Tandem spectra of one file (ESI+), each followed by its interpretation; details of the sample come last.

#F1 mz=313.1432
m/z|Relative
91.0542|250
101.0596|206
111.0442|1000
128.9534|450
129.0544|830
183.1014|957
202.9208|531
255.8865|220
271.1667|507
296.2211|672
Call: Best ion formula, uncertain: C19H21O4+. This scan alone may not settle the call. Eluted at 5.3 min.

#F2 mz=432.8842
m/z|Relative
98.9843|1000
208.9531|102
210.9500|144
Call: Reads as inorganic or metal-containing ion. Estimated probability 0.80. Eluted at 5.4 min.

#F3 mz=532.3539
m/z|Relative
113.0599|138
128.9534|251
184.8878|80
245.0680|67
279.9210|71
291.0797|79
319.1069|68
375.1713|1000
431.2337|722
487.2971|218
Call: Losses from the precursor: C2H7N to 487.2971. Fragments with one fitting formula: 113.0599 C6H9O2+. Candidate ion formulas, none certain: C33H46N3O3+ (58% of fragment height). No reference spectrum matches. Eluted at 5.4 min.

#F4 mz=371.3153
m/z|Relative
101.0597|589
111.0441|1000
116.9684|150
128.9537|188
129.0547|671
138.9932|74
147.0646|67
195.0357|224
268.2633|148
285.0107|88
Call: Tentatively Di(2-ethylhexyl) adipate, CCCCC(CC)COC(=O)CCCCC(=O)OCC(CC)CCCC or a related isomer (C22H42O4, [M+H]+). Likely class: Fatty Acyls. Estimated probability 0.66. Eluted at 5.6 min.
Structure candidates for C22H42O4 [M+H]+, most likely first: Di(2-ethylhexyl) adipate, CCCCC(CC)COC(=O)CCCCC(=O)OCC(CC)CCCC, p=37%; Dioctyl adipate, CCCCCCCCOC(=O)CCCCC(=O)OCCCCCCCC, p=5%; none of these, p=58%
Assigned peaks: 147.0646 C6H11O4+; 129.0547 C6H9O3+; 111.0441 C6H7O2+; 101.0597 C5H9O2+

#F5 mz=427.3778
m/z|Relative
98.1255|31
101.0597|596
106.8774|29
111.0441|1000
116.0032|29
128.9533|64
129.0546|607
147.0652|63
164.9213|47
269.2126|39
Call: Likely formula C26H50O4 ([M+H]+, ion C26H51O4+). Likely class: Fatty Acyls. Estimated probability 0.99. Eluted at 5.7 min.
Structure candidates for C26H50O4 [M+H]+, most likely first: bis(8-methylnonyl) hexanedioate, CC(C)CCCCCCCOC(=O)CCCCC(=O)OCCCCCCCC(C)C, p=21%; didecyl hexanedioate, CCCCCCCCCCOC(=O)CCCCC(=O)OCCCCCCCCCC, p=8%; bis(5-methyl-2-propan-2-ylhexyl) hexanedioate, CC(C)CCC(COC(=O)CCCCC(=O)OCC(CCC(C)C)C(C)C)C(C)C, p=3%; none of these, p=68%
Assigned peaks: 147.0652 C6H11O4+; 129.0546 C6H9O3+; 111.0441 C6H7O2+; 101.0597 C5H9O2+

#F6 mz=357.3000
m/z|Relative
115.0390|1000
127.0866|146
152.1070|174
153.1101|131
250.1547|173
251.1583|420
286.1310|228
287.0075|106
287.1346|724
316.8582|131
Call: Likely formula C21H40O4 ([M+H]+, ion C21H41O4+). Some main peaks are unassigned, so the spectrum may be mixed. Eluted at 6.0 min.

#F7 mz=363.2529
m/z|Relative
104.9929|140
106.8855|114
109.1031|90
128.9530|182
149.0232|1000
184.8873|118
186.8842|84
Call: The ion is C22H35O4+. This scan alone may not settle the call. Estimated probability 0.93. Eluted at 6.0 min.
Assigned peaks: 149.0232 C8H5O3+

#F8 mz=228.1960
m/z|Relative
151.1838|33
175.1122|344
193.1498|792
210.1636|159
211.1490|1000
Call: The ion is C13H26NO2+. Some main peaks are unassigned, so the spectrum may be mixed. Eluted at 6.2 min.

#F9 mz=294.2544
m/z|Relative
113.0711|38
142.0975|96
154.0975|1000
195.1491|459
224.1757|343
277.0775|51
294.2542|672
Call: Best ion formula, uncertain: C17H32N3O+. Estimated probability 0.50. Eluted at 6.2 min.
Assigned peaks: 294.2542 C17H32N3O+ precursor; 224.1757 C12H22N3O+ (loss of C5H10); 195.1491 C11H19N2O+ (loss of C6H13N); 154.0975 C7H12N3O+ (loss of C10H20); 142.0975 C6H12N3O+ (loss of C11H20)

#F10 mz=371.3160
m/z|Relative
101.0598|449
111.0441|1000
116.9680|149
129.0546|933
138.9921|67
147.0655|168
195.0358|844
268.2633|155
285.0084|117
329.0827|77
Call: Tentatively Di(2-ethylhexyl) adipate, CCCCC(CC)COC(=O)CCCCC(=O)OCC(CC)CCCC or a related isomer (C22H42O4, [M+H]+). Likely class: Fatty Acyls. Estimated probability 0.69. Eluted at 6.6 min.
Structure candidates for C22H42O4 [M+H]+, most likely first: Di(2-ethylhexyl) adipate, CCCCC(CC)COC(=O)CCCCC(=O)OCC(CC)CCCC, p=39%; Dioctyl adipate, CCCCCCCCOC(=O)CCCCC(=O)OCCCCCCCC, p=5%; none of these, p=56%
Assigned peaks: 147.0655 C6H11O4+; 129.0546 C6H9O3+; 111.0441 C6H7O2+; 101.0598 C5H9O2+

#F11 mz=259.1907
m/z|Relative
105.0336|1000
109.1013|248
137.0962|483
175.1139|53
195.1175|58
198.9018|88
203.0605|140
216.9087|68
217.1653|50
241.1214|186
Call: Best ion formula, uncertain: C14H27O4+. This scan alone may not settle the call. Estimated probability 0.77. Eluted at 6.6 min.
Assigned peaks: 137.0962 C9H13O+ (loss of C5H14O3); 109.1013 C8H13+ (loss of C6H14O4); 105.0336 C7H5O+ (loss of C7H22O3)

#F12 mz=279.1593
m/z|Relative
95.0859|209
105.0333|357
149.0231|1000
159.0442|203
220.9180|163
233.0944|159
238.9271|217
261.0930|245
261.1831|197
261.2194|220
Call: Likely formula C16H22O4 ([M+H]+, ion C16H23O4+). Likely class: Benzene and substituted derivatives. Estimated probability 0.84. Eluted at 6.7 min.
Structure candidates for C16H22O4 [M+H]+, most likely first: Dibutyl phthalate, CCCCOC(=O)c1ccccc1C(=O)OCCCC, p=9%; Octyl hydrogen phthalate, CCCCCCCCOC(=O)c1ccccc1C(=O)O, p=3%; none of these, p=88%
Assigned peaks: 149.0231 C8H5O3+ (loss of C8H18O); 105.0333 C7H5O+ (loss of C9H18O3); 95.0859 C7H11+ (loss of C9H12O4)

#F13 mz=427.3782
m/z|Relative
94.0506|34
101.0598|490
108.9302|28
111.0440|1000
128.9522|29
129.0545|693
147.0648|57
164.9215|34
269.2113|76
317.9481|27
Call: Likely formula C26H50O4 ([M+H]+, ion C26H51O4+). Likely class: Fatty Acyls. Estimated probability 0.99. Eluted at 6.8 min.
Structure candidates for C26H50O4 [M+H]+, most likely first: bis(8-methylnonyl) hexanedioate, CC(C)CCCCCCCOC(=O)CCCCC(=O)OCCCCCCCC(C)C, p=21%; didecyl hexanedioate, CCCCCCCCCCOC(=O)CCCCC(=O)OCCCCCCCCCC, p=8%; bis(5-methyl-2-propan-2-ylhexyl) hexanedioate, CC(C)CCC(COC(=O)CCCCC(=O)OCC(CCC(C)C)C(C)C)C(C)C, p=3%; none of these, p=68%
Assigned peaks: 269.2113 C16H29O3+ (loss of C10H22O); 147.0648 C6H11O4+; 129.0545 C6H9O3+; 111.0440 C6H7O2+; 101.0598 C5H9O2+

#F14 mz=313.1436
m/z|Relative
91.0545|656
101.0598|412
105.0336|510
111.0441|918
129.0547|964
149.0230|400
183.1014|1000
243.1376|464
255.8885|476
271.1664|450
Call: Likely formula C19H20O4 ([M+H]+, ion C19H21O4+). Estimated probability 0.83. Eluted at 6.8 min.
Assigned peaks: 243.1376 C16H19O2+ (loss of C3H2O2); 183.1014 C10H15O3+ (loss of C9H6O); 149.0230 C8H5O3+ (loss of C11H16O); 129.0547 C6H9O3+ (loss of C13H12O); 111.0441 C6H7O2+; 105.0336 C7H5O+; 101.0598 C5H9O2+; 91.0545 C7H7+

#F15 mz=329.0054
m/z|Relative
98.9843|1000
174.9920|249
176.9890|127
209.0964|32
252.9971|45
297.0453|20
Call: Candidate ion formulas, none certain: C6H11N4O8P2+ (84% of fragment height). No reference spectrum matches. Eluted at 6.9 min.

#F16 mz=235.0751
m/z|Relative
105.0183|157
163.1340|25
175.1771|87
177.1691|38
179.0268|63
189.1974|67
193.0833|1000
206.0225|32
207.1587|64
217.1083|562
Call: Best ion formula, uncertain: C16H11O2+. This scan alone may not settle the call. Some main peaks are unassigned, so the spectrum may be mixed. Eluted at 7.0 min.

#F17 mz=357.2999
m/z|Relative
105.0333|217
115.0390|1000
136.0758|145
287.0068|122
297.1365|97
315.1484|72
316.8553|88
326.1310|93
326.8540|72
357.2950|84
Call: Likely formula C21H40O4 ([M+H]+, ion C21H41O4+). Likely class: Fatty Acyls. This scan alone may not settle the call. Estimated probability 0.90. Eluted at 7.2 min.
Assigned peaks: 115.0390 C5H7O3+; 105.0333 C7H5O+

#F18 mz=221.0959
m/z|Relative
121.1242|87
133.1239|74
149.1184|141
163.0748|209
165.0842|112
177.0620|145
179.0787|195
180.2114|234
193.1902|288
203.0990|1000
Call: The ion is C16H13O+. This scan alone may not settle the call. Some main peaks are unassigned, so the spectrum may be mixed. Eluted at 7.2 min.

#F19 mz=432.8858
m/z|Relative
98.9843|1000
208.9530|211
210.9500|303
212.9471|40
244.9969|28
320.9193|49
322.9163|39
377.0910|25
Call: Reads as inorganic or metal-containing ion. Estimated probability 0.80. Eluted at 7.5 min.

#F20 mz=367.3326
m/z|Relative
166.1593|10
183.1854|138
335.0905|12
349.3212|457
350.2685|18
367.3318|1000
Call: Likely 1,13-diazacyclotetracosane-2,14-dione, O=C1CCCCCCCCCCNC(=O)CCCCCCCCCCN1 (C22H42N2O2, [M+H]+). Estimated probability 0.75. Eluted at 7.6 min.
Structure candidates for C22H42N2O2 [M+H]+, most likely first: 1,13-diazacyclotetracosane-2,14-dione, O=C1CCCCCCCCCCNC(=O)CCCCCCCCCCN1, p=75%; none of these, p=25%
Assigned peaks: 367.3318 C22H43N2O2+ precursor; 349.3212 C22H41N2O+ (loss of H2O); 183.1854 C11H23N2+ (loss of C11H20O2)

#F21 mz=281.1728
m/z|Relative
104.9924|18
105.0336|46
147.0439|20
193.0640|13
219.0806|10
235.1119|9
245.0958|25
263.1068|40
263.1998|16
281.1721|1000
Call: Best ion formula, uncertain: C14H26NaO4+. This spectrum alone may not be enough to confirm it. Eluted at 7.6 min.

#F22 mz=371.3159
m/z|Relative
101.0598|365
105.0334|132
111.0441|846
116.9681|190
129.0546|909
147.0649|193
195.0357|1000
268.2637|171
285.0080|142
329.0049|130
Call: The ion is C22H43O4+. Likely class: Fatty Acyls. Estimated probability 0.98. Eluted at 7.7 min.
Assigned peaks: 147.0649 C6H11O4+; 129.0546 C6H9O3+; 111.0441 C6H7O2+; 105.0334 C7H5O+; 101.0598 C5H9O2+

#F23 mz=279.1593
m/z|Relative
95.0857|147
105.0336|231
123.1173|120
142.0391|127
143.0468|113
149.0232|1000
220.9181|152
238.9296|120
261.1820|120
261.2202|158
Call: Likely formula C16H22O4 ([M+H]+, ion C16H23O4+). Likely class: Benzene and substituted derivatives. Estimated probability 0.85. Eluted at 7.8 min.
Structure candidates for C16H22O4 [M+H]+, most likely first: Octyl hydrogen phthalate, CCCCCCCCOC(=O)c1ccccc1C(=O)O, p=7%; Diisobutyl phthalate, CC(C)COC(=O)c1ccccc1C(=O)OCC(C)C, p=3%; none of these, p=90%
Assigned peaks: 149.0232 C8H5O3+ (loss of C8H18O); 123.1173 C9H15+ (loss of C7H8O4); 105.0336 C7H5O+ (loss of C9H18O3); 95.0857 C7H11+ (loss of C9H12O4)

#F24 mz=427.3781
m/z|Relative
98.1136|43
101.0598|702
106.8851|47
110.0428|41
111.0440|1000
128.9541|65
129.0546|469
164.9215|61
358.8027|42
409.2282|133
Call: Candidate ion formulas, none certain: C26H51O4+ (45% of fragment height). If right, neutral C26H50O4, [M+H]+. Under C26H51O4+: main product ions: 129.0546 C6H9O3+, 111.0440 C6H7O2+, 101.0598 C5H9O2+. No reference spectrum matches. Eluted at 7.9 min.

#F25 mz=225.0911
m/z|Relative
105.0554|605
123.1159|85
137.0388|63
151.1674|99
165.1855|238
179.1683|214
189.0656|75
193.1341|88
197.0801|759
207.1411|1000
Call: The ion is C15H13O2+. This scan alone may not settle the call. Some main peaks are unassigned, so the spectrum may be mixed. Eluted at 8.0 min.

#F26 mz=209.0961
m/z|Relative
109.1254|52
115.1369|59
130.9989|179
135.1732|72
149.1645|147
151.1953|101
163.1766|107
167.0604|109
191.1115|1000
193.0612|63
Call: The ion is C15H13O+. This scan alone may not settle the call. Some main peaks are unassigned, so the spectrum may be mixed. Eluted at 8.1 min.

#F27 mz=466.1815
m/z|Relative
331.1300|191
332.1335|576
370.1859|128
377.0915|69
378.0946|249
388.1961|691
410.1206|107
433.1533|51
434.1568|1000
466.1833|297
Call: Losses from the precursor: CH4O to 434.1568, C4H8 to 410.1206. Candidate ion formulas, none certain: C17H34NNaO10P+ (84% of fragment height). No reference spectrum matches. Eluted at 8.2 min.

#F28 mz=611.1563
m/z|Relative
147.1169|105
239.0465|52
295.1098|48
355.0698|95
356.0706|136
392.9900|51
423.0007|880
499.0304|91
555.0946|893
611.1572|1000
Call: Losses from the precursor: C4H8 to 555.0946. Fragments with one fitting formula: 147.1169 C11H15+. No formula scored well. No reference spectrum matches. Eluted at 8.2 min.

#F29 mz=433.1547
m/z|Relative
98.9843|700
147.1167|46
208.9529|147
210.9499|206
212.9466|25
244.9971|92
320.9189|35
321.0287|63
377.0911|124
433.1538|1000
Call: Losses from the precursor: C4H8 to 377.0911. Fragments with one fitting formula: 147.1167 C11H15+. No formula scored well. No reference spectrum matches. Eluted at 8.5 min.

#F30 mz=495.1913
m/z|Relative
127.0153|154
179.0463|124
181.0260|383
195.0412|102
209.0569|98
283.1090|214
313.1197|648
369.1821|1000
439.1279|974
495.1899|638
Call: Losses from the precursor: C4H8 to 439.1279. Candidate ion formulas, none certain: C21H37O9P2+ (98% of fragment height). If right, neutral C21H36O9P2, [M+H]+. Under C21H37O9P2+: peaks explained: 439.1279 C17H29O9P2+, 369.1821 C19H30O5P+, 313.1197 C15H22O5P+, 283.1090 C14H20O4P+, 209.0569 C7H14O5P+, 195.0412 C6H12O5P+, 181.0260 C5H10O5P+, 179.0463 C6H12O4P+, 127.0153 C2H8O4P+. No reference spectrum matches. Eluted at 8.5 min.

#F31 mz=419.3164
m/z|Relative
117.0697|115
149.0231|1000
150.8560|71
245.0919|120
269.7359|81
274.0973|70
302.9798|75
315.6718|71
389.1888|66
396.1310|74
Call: Best ion formula, uncertain: C26H43O4+. Likely class: Benzene and substituted derivatives. Estimated probability 0.84. Eluted at 8.6 min.
Assigned peaks: 149.0231 C8H5O3+; 117.0697 C9H9+

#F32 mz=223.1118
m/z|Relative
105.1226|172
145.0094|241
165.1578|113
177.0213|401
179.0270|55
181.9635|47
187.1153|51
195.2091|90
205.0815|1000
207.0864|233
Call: The ion is C16H15O+. This scan alone may not settle the call. Some main peaks are unassigned, so the spectrum may be mixed. Eluted at 8.6 min.

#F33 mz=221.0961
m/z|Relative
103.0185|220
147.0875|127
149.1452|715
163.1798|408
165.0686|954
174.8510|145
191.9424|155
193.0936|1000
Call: The ion is C16H13O+. This scan alone may not settle the call. Some main peaks are unassigned, so the spectrum may be mixed. Eluted at 8.9 min.

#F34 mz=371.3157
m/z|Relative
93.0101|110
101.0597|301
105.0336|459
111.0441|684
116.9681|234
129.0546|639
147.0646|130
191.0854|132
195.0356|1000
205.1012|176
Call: The ion is C22H43O4+. Likely class: Fatty Acyls. Estimated probability 0.98. Eluted at 8.9 min.
Assigned peaks: 147.0646 C6H11O4+; 129.0546 C6H9O3+; 111.0441 C6H7O2+; 105.0336 C7H5O+; 101.0597 C5H9O2+

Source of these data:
Organism or sample type: Homo sapiens
Acquired on: LTQ Orbitrap Velos
Extract: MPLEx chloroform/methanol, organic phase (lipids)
Treatment: pandemic H1N1 influenza virus (Cal04)
Strain: Calu-3
Method: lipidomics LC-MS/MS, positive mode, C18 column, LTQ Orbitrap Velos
Time: 12 h
Material: cultured lung cells, lipid extract
Dataset: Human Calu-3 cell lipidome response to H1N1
